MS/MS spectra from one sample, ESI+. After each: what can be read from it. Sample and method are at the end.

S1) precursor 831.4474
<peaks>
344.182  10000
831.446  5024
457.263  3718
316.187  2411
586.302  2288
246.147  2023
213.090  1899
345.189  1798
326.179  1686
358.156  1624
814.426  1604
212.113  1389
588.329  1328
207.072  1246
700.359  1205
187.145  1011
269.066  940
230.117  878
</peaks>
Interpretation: Losses from the precursor: NH3 to 814.426. No confident formula. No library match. RT = 3.6 min

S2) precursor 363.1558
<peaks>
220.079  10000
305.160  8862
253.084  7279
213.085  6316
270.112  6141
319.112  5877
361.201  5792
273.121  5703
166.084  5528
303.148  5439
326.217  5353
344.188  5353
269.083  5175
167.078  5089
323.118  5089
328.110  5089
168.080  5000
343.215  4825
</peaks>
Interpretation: No confident formula. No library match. RT = 2.3 min

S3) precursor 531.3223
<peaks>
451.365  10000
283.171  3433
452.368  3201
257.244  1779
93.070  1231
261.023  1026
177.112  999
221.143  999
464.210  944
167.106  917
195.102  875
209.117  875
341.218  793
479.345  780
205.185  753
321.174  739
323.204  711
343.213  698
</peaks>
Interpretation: Tentative composition C24H51O10S+. A better scan would help confirm this. RT = 6.0 min.
Fragment ions: m/z 93.070 C7H9+ | m/z 167.106 C10H15O2+ | m/z 177.112 C8H17O4+ | m/z 195.102 C11H15O3+ | m/z 209.117 C12H17O3+ | m/z 323.204 C15H31O7+ | m/z 341.218 C15H33O8+ | m/z 451.365 C24H51O7+
Possible structures for C24H50O10S [M+H]+ (probability): CCCCCCCCCCCCOCCOCCOCCOCCOCCOCCOS(=O)(=O)O, p=0.40 | other, p=0.60

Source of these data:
Source: Homo sapiens
Instrument: maXis
Preparation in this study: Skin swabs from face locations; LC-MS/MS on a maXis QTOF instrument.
Material: facial skin swab
Time: day 1, 24 hours after first use
Treatment: Colgate facial cleanser
Data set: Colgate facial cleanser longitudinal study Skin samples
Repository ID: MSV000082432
